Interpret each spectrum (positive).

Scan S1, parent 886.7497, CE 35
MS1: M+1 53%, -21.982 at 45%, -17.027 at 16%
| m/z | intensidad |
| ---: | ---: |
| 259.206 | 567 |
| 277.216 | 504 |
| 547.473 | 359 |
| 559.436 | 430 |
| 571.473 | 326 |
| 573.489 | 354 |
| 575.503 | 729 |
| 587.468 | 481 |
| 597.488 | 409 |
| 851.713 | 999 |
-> Best ion formula, uncertain: C55H100NO7+. Retention time: 9.9 min.
Peaks: 259.206 C18H27O+; 277.216 C18H29O2+; 547.473 C35H63O4+; 559.436 C35H59O5+; 571.473 C37H63O4+; 573.489 C37H65O4+; 575.503 C37H67O4+; 587.468 C37H63O5+; 597.488 C39H65O4+; 851.713 C55H95O6+

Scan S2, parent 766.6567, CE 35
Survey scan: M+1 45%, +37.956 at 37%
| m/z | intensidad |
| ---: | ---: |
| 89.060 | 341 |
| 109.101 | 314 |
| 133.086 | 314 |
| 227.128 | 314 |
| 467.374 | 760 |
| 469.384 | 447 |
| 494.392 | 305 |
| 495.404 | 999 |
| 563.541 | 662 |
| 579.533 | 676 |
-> Best ion formula, uncertain: C46H88NO7+. Retention time: 9.9 min.
Peaks: 109.101 C8H13+; 227.128 C12H19O4+; 467.374 C28H51O5+; 495.404 C30H55O5+; 563.541 C37H71O3+; 579.533 C37H71O4+

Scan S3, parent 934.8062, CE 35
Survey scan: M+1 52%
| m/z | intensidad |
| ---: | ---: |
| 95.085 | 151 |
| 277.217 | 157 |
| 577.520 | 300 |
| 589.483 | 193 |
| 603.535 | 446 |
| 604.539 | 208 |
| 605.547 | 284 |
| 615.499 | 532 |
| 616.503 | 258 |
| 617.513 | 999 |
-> Best ion formula, uncertain: C57H108NO8+. Retention time: 9.9 min.
Peaks: 95.085 C7H11+; 277.217 C18H29O2+; 577.520 C37H69O4+; 589.483 C37H65O5+; 603.535 C39H71O4+; 617.513 C39H69O5+

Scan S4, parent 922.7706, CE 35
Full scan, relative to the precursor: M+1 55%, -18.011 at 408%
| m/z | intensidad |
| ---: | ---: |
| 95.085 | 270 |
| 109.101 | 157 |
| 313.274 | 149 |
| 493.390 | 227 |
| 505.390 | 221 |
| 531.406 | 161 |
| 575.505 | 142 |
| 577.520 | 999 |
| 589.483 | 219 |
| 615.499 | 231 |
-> C55H104NO9+; most likely C55H100O9 as [M+NH4]+. No structure assigned. Likely class: Glycerolipids. Retention time: 9.9 min.
Peaks: 95.085 C7H11+; 109.101 C8H13+; 313.274 C19H37O3+; 493.390 C30H53O5+; 505.390 C31H53O5+; 575.505 C37H67O4+; 577.520 C37H69O4+; 589.483 C37H65O5+

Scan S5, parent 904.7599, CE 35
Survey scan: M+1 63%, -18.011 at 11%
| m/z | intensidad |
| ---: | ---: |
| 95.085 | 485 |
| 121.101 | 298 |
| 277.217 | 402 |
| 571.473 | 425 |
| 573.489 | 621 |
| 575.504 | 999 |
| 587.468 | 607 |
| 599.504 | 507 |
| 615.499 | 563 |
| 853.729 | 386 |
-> Best ion formula, uncertain: C55H102NO8+. Retention time: 9.9 min.
Peaks: 95.085 C7H11+; 277.217 C18H29O2+; 571.473 C37H63O4+; 573.489 C37H65O4+; 575.504 C37H67O4+; 587.468 C37H63O5+; 599.504 C39H67O4+; 615.499 C39H67O5+

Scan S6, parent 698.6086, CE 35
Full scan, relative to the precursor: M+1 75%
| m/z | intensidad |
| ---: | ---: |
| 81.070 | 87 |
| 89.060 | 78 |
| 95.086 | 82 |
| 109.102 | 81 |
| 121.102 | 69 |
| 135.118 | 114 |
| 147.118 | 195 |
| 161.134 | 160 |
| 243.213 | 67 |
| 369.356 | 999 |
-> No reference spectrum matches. No formula scored well. Fragments with one fitting formula: 95.086 C7H11+, 89.060 C4H9O2+, 81.070 C6H9+. Retention time: 9.9 min.

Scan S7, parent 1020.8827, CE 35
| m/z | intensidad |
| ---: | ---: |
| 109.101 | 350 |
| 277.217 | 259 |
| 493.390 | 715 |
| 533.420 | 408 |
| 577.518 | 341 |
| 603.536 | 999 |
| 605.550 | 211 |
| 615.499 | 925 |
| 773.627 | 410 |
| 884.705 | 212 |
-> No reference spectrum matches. No formula scored well. Fragments with one fitting formula: 109.101 C8H13+. Retention time: 9.9 min.

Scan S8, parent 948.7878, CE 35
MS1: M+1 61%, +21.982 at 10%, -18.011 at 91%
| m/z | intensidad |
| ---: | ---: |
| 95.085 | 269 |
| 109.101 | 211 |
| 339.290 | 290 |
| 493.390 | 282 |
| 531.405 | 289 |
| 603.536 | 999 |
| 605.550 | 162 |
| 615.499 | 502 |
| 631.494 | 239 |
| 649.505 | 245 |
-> Best ion formula, uncertain: C57H106NO9+. Retention time: 9.9 min.
Peaks: 95.085 C7H11+; 109.101 C8H13+; 339.290 C21H39O3+; 493.390 C30H53O5+; 531.405 C33H55O5+; 603.536 C39H71O4+; 605.550 C39H73O4+; 615.499 C39H67O5+; 631.494 C39H67O6+; 649.505 C39H69O7+

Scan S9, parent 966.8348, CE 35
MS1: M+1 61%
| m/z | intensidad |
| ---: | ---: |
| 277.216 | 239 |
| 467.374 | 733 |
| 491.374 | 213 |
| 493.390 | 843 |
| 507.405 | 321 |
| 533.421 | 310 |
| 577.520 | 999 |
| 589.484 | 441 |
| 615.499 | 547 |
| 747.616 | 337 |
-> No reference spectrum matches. No formula scored well. Retention time: 9.9 min.

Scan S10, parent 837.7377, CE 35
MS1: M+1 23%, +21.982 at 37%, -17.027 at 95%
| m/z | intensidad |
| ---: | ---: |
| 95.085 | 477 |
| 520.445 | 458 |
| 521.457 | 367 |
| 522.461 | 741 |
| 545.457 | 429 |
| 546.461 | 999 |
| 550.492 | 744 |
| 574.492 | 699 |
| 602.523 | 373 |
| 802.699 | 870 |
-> Best ion formula, uncertain: C51H98NO7+. The selected precursor is its M+1 isotope peak. Retention time: 9.9 min.

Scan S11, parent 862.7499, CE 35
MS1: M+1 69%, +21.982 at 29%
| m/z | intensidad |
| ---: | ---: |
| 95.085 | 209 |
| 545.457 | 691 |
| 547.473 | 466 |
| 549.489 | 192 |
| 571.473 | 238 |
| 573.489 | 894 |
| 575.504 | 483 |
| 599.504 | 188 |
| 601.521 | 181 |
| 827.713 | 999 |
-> Best ion formula, uncertain: C53H100NO7+. Retention time: 9.9 min.
Peaks: 95.085 C7H11+; 545.457 C35H61O4+; 547.473 C35H63O4+; 549.489 C35H65O4+; 573.489 C37H65O4+; 575.504 C37H67O4+; 601.521 C39H69O4+; 827.713 C53H95O6+

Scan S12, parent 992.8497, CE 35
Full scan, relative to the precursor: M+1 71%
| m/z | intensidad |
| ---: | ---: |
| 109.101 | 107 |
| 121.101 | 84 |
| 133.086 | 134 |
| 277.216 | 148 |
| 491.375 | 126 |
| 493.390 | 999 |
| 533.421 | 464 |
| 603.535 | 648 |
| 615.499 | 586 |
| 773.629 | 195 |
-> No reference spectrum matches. No formula scored well. Fragments with one fitting formula: 109.101 C8H13+. Retention time: 9.9 min.

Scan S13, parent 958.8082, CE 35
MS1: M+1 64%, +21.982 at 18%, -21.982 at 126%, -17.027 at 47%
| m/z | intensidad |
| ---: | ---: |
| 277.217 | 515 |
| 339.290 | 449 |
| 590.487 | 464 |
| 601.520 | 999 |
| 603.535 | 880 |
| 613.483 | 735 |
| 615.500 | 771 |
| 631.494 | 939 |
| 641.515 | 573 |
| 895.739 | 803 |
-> Best ion formula, uncertain: C59H108NO8+. Retention time: 9.9 min.
Peaks: 277.217 C18H29O2+; 339.290 C21H39O3+; 601.520 C39H69O4+; 603.535 C39H71O4+; 613.483 C39H65O5+; 615.500 C39H67O5+; 631.494 C39H67O6+; 641.515 C41H69O5+; 895.739 C57H99O7+

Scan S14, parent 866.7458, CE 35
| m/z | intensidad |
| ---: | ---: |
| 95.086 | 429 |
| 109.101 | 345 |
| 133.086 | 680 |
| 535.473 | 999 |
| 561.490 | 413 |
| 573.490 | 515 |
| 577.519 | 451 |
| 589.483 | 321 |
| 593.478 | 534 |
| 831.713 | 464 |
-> Best ion formula, uncertain: C52H100NO8+. The spectrum may be mixed. Retention time: 9.9 min.
Peaks: 95.086 C7H11+; 109.101 C8H13+; 535.473 C34H63O4+; 561.490 C36H65O4+; 577.519 C37H69O4+; 593.478 C36H65O6+

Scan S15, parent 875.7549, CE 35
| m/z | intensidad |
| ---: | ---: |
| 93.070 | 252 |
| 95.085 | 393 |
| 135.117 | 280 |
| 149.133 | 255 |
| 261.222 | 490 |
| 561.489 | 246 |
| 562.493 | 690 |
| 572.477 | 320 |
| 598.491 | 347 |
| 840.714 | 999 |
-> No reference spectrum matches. No formula scored well. Precursor loses H2O + NH3 to 840.714. Fragments with one fitting formula: 149.133 C11H17+, 95.085 C7H11+, 93.070 C7H9+. Retention time: 10.0 min.

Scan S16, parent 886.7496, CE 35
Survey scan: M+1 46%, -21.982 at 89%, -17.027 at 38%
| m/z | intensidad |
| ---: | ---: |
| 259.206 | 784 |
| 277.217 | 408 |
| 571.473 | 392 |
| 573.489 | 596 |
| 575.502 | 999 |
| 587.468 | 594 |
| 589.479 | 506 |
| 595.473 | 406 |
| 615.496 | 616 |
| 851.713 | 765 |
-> Best ion formula, uncertain: C55H100NO7+. Retention time: 10.0 min.
Peaks: 259.206 C18H27O+; 277.217 C18H29O2+; 571.473 C37H63O4+; 573.489 C37H65O4+; 575.502 C37H67O4+; 587.468 C37H63O5+; 615.496 C39H67O5+; 851.713 C55H95O6+

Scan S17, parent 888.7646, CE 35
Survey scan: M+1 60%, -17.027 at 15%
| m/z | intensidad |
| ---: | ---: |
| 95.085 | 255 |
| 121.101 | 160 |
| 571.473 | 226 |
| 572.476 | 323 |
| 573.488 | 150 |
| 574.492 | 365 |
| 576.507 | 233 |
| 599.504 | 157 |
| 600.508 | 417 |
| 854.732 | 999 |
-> Best ion formula, uncertain: C55H102NO7+. Retention time: 10.0 min.
Peaks: 95.085 C7H11+; 571.473 C37H63O4+; 573.488 C37H65O4+; 599.504 C39H67O4+; 600.508 C39H68O4+•; 854.732 C55H98O6+•

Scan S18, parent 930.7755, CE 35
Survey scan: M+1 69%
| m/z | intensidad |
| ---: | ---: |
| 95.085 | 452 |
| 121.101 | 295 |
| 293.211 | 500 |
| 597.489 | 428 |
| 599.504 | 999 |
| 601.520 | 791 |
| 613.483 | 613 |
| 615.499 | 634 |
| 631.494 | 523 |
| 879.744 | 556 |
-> Best ion formula, uncertain: C57H104NO8+. Retention time: 10.0 min.
Peaks: 95.085 C7H11+; 293.211 C18H29O3+; 597.489 C39H65O4+; 599.504 C39H67O4+; 601.520 C39H69O4+; 613.483 C39H65O5+; 615.499 C39H67O5+; 631.494 C39H67O6+

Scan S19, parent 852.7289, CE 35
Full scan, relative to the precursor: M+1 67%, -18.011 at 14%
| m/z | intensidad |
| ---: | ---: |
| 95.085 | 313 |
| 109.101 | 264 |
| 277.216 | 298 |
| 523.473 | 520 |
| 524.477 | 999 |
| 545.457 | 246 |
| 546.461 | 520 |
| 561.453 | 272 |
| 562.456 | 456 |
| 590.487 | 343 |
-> Best ion formula, uncertain: C51H98NO8+. A better scan would help confirm this. Retention time: 10.0 min.

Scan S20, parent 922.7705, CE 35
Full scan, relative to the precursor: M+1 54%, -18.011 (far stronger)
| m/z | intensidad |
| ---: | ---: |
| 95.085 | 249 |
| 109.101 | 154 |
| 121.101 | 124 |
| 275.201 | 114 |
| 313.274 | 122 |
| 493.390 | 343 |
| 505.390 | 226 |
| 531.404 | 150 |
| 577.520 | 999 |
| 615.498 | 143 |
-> C55H104NO9+; most likely C55H100O9 as [M+NH4]+. No structure assigned. Retention time: 10.0 min.
Peaks: 95.085 C7H11+; 109.101 C8H13+; 275.201 C18H27O2+; 313.274 C19H37O3+; 493.390 C30H53O5+; 505.390 C31H53O5+; 577.520 C37H69O4+

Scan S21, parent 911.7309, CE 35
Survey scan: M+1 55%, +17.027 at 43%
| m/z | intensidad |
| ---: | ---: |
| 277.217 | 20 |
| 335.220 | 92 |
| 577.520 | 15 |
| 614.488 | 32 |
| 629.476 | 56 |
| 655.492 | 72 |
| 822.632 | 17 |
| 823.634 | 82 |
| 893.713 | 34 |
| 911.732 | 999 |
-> Best ion formula, uncertain: C55H100NaO8+. Retention time: 10.0 min.
Peaks: 277.217 C18H29O2+; 335.220 C18H32NaO4+; 577.520 C37H69O4+; 655.492 C39H68NaO6+; 911.732 C55H100NaO8+ precursor

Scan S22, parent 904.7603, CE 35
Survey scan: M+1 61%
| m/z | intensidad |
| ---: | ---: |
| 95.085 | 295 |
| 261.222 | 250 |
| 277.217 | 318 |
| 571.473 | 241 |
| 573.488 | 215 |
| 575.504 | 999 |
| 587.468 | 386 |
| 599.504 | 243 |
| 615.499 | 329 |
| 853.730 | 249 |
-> Best ion formula, uncertain: C55H102NO8+. Retention time: 10.0 min.
Peaks: 95.085 C7H11+; 261.222 C18H29O+; 277.217 C18H29O2+; 571.473 C37H63O4+; 573.488 C37H65O4+; 575.504 C37H67O4+; 587.468 C37H63O5+; 599.504 C39H67O4+; 615.499 C39H67O5+

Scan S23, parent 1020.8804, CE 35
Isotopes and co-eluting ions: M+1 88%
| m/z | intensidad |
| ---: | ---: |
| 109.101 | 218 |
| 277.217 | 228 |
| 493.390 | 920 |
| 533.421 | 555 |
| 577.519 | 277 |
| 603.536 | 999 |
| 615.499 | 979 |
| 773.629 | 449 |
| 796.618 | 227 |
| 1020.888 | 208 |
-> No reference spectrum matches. No formula scored well. Fragments with one fitting formula: 109.101 C8H13+. Retention time: 10.0 min.

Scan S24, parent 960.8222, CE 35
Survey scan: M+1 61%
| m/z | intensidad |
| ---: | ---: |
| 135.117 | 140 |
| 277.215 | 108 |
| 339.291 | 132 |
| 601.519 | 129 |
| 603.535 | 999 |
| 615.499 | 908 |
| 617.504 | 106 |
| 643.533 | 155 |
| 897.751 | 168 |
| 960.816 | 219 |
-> Best ion formula, uncertain: C59H110NO8+. Retention time: 10.0 min.
Peaks: 277.215 C18H29O2+; 339.291 C24H37N+•; 601.519 C39H69O4+; 603.535 C39H71O4+; 615.499 C39H67O5+; 897.751 C57H101O7+; 960.816 C59H110NO8+ precursor

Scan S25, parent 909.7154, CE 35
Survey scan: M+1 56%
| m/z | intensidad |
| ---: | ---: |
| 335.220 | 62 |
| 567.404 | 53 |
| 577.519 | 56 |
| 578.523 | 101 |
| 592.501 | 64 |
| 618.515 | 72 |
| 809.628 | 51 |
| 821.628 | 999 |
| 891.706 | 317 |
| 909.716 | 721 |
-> Best ion formula, uncertain: C55H98NaO8+. Retention time: 10.0 min.
Peaks: 335.220 C18H32NaO4+; 567.404 C34H56NaO5+; 577.519 C37H69O4+; 809.628 C49H86NaO7+; 821.628 C50H86NaO7+; 891.706 C55H96NaO7+; 909.716 C55H98NaO8+ precursor

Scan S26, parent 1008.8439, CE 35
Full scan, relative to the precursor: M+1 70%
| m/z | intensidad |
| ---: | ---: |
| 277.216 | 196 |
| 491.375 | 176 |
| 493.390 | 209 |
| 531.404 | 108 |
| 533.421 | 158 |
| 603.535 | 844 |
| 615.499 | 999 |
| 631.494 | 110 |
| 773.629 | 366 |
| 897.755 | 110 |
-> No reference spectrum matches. No formula scored well. Retention time: 10.0 min.

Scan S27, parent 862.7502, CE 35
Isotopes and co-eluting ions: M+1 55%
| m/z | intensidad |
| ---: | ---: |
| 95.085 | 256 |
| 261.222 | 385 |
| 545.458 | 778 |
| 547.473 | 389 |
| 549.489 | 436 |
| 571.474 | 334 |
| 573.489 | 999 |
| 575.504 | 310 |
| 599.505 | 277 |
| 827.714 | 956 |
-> Best ion formula, uncertain: C53H100NO7+. Retention time: 10.0 min.
Peaks: 95.085 C7H11+; 261.222 C18H29O+; 545.458 C35H61O4+; 547.473 C35H63O4+; 549.489 C35H65O4+; 573.489 C37H65O4+; 575.504 C37H67O4+; 827.714 C53H95O6+

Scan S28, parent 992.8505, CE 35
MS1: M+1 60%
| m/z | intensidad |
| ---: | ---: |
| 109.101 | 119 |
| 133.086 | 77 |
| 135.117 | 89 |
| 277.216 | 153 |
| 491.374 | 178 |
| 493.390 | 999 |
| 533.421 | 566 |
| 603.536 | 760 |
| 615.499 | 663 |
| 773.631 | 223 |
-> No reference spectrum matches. No formula scored well. Fragments with one fitting formula: 109.101 C8H13+. Retention time: 10.0 min.

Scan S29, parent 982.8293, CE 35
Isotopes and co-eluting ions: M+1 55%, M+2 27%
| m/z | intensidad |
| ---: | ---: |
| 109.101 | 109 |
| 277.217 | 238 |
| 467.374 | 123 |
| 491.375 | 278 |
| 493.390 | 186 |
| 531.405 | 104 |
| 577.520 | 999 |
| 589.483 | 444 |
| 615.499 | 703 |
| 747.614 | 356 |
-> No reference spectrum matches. No formula scored well. Fragments with one fitting formula: 109.101 C8H13+. Retention time: 10.0 min.

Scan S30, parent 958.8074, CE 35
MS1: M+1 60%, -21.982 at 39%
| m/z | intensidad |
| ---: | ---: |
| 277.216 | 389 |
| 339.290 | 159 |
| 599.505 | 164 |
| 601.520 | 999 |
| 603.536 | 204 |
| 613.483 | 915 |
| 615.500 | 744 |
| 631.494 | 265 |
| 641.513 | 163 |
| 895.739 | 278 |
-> C59H108NO8+; most likely C59H104O8 as [M+NH4]+. No structure assigned. Retention time: 10.0 min.
Peaks: 277.216 C18H29O2+; 339.290 C21H39O3+; 599.505 C39H67O4+; 601.520 C39H69O4+; 603.536 C39H71O4+; 613.483 C39H65O5+; 615.500 C39H67O5+; 631.494 C39H67O6+; 641.513 C41H69O5+; 895.739 C57H99O7+

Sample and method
Species: Homo sapiens
Mass spectrometer: Obitrap ID-X Tribrid
This injection: clinical group: deceased body donor; method: reversed-phase C18, positive ESI, lipidomics; decomposition stage: Fresh; time: 2-10 days (fresh, pre-placement); material: tibial bone
Project: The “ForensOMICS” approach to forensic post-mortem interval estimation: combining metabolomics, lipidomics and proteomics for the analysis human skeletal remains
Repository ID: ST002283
